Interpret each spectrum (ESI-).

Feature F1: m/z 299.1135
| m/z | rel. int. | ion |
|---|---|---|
| 59.014 | 100 | C2H3O2- |
| 77.081 | 41 |  |
| 80.873 | 36 |  |
| 87.009 | 84 | C3H3O3- |
| 217.004 | 73 |  |
| 233.217 | 32 |  |
Assignment: Ion formula probably C14H19O7-. A better scan would help confirm this. The spectrum may be mixed. It comes off at 943 s. CE 30.

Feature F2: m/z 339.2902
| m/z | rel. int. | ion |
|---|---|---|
| 59.014 | 13 | C2H3O2- |
| 217.119 | 9 |  |
| 339.291 | 100 | C21H39O3- (precursor) |
Assignment: Ion formula probably C21H39O3-. A better scan would help confirm this. The spectrum may be mixed. It comes off at 943 s. CE 30.

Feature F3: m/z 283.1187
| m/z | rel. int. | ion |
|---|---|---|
| 57.034 | 97 | C3H5O- |
| 83.050 | 100 | C5H7O- |
| 99.045 | 70 | C5H7O2- |
Assignment: Ion formula probably C14H19O6-. A better scan would help confirm this. The spectrum may be mixed. It comes off at 943 s. CE 30.

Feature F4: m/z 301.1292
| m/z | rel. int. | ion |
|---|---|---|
| 59.014 | 100 | C2H3O2- |
| 87.009 | 34 | C3H3O3- |
| 99.045 | 23 | C5H7O2- |
| 121.029 | 31 | C7H5O2- |
| 224.980 | 23 |  |
| 259.912 | 24 |  |
| 292.257 | 23 |  |
| 301.129 | 35 | C14H21O7- (precursor) |
Assignment: Ion formula probably C14H21O7-. The spectrum may be mixed. It comes off at 943 s. CE 30.

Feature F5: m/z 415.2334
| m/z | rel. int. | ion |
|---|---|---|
| 59.014 | 100 | C2H3O2- |
| 70.992 | 15 |  |
| 87.009 | 26 | C3H3O3- |
| 87.965 | 16 |  |
| 97.067 | 22 | C6H9O- |
| 149.830 | 18 |  |
| 278.326 | 18 |  |
Assignment: The ion is C21H35O8-. A better scan would help confirm this. The spectrum may be mixed. It comes off at 943 s. CE 30.

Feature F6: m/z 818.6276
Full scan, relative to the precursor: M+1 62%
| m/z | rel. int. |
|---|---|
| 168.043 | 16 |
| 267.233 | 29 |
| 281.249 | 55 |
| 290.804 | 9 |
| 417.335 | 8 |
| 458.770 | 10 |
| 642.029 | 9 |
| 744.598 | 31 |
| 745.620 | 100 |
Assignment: The ion is C45H89NO9P-. A better scan would help confirm this. It comes off at 943 s. CE 30.

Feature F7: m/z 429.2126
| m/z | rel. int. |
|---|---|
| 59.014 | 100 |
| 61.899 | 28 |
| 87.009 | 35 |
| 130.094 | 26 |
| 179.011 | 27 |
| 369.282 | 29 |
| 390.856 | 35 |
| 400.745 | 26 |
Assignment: Ion formula probably C21H33O9-. A better scan would help confirm this. Some main peaks are unassigned, so the spectrum may be mixed. The spectrum may be mixed. It comes off at 944 s. CE 30.

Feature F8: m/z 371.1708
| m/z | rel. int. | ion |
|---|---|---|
| 55.004 | 28 |  |
| 59.014 | 100 | C2H3O2- |
| 69.887 | 31 |  |
| 87.009 | 35 | C3H3O3- |
| 207.183 | 29 |  |
| 237.732 | 30 |  |
Assignment: Ion formula probably C18H27O8-. A better scan would help confirm this. The spectrum may be mixed. It comes off at 944 s. CE 30.

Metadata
Organism: Caenorhabditis elegans
Acquired on: Thermo Orbitrap ID-X Tribrid
Preparation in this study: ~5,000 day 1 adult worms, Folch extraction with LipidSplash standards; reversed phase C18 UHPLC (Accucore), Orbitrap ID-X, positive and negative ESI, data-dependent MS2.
Medium: NGM plates with OP50, 51 mM NaCl
Time: day 1 adult
Material: whole worms (day 1 adults)
Method: negative mode lipidomics, C18
Genotype: wild type
Dataset: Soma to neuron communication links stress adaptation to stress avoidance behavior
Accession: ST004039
